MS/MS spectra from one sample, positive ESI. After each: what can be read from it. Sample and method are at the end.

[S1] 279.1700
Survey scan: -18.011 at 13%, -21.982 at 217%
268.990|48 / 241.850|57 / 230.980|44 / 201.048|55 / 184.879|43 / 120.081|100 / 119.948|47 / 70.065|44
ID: Tentative composition C15H23N2O3+. Much of the strong signal is not assigned to this ion. Retention 29 s. CE 50.

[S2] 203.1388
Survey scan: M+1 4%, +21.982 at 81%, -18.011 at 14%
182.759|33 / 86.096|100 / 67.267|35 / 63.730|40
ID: Ion formula C9H19N2O3+; adduct and structure open. A better scan would help confirm this. Much of the strong signal is not assigned to this ion. Retention 29 s. CE 50.

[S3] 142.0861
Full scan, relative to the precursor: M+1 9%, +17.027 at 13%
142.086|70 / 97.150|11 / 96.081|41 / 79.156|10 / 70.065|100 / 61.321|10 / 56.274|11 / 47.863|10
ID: Ion formula C7H12NO2+; adduct and structure open. Estimated probability 1.00. Retention 29 s. CE 50.
Ranked candidates for C7H11NO2 [M+H]+: CC1OC(=O)C2CCCN12: 14% | something else: 86%
Annotated peaks: 70.065 C4H8N+ (C3H4O2 lost) | 96.081 C6H10N+ (CH2O2 lost) | 142.086 C7H12NO2+ (precursor)

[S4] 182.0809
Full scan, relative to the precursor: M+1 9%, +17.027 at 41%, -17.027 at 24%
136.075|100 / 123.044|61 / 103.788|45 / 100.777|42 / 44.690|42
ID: C9H12NO3+; most likely C9H11NO3 as [M+H]+. No structure assigned. A better scan would help confirm this. Estimated probability 0.78. Retention 29 s. CE 50.
Ranked candidates for C9H11NO3 [M+H]+: Adrenalone, CNCC(=O)c1ccc(O)c(O)c1: 30% | Tyrosine, NC(Cc1ccc(O)cc1)C(=O)O: 6% | o-Tyrosine, NC(Cc1ccccc1O)C(=O)O: 3% | something else: 61%
Annotated peaks: 123.044 C7H7O2+ (C2H5NO lost) | 136.075 C8H10NO+ (CH2O2 lost)

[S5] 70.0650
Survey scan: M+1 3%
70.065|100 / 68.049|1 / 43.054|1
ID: Ion formula C4H8N+; adduct and structure open. Estimated probability 0.99. Retention 30 s. CE 50.
Annotated peaks: 43.054 C3H7+ (HCN lost) | 70.065 C4H8N+ (precursor)

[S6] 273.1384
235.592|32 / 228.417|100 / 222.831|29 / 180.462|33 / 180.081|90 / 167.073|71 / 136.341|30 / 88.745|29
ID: Ion formula C19H17N2+; adduct and structure open. A better scan would help confirm this. Much of the strong signal is not assigned to this ion. Retention 29 s. CE 50.

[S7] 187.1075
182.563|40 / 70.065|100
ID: Ion formula C8H15N2O3+; adduct and structure open. A better scan would help confirm this. Estimated probability 0.98. The spectrum may be mixed. Retention 28 s. CE 50.
Ranked candidates for C8H14N2O3 [M+H]+: Alanyl-proline, CC(N)C(=O)N1CCCC1C(=O)O: 10% | Methyl prolylglycinate, COC(=O)CNC(=O)C1CCCN1: 5% | something else: 85%
Annotated peaks: 70.065 C4H8N+

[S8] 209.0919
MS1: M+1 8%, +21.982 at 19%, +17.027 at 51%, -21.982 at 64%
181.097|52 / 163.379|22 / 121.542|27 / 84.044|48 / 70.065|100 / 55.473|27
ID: Ion formula C10H13N2O3+; adduct and structure open. Class: Carboxylic acids and derivatives. Estimated probability 1.00. Retention 29 s. CE 50.
Ranked candidates: 1,7-diazatricyclo[7.3.0.03,7]dodecane-2,6,8-trione, O=C1C2CCC(=O)N2C(=O)C2CCCN12 as [M+H]+: 21% | Cyclo(Pro-Glu), O=C(O)CCC1NC(=O)C2CCCN2C1=O as [M+H-H2O]+: 10% | PyroGlu-Pro, O=C1CCC(C(=O)N2CCCC2C(=O)O)N1 as [M+H-H2O]+: 6% | something else: 63%
Annotated peaks: 70.065 C4H8N+ | 84.044 C4H6NO+ | 181.097 C9H13N2O2+ (CO lost)

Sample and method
Mass spectrometer: Thermo Orbitrap Exploris 240
Run type: pooled QC
This injection: material: Bacterial cells
Study: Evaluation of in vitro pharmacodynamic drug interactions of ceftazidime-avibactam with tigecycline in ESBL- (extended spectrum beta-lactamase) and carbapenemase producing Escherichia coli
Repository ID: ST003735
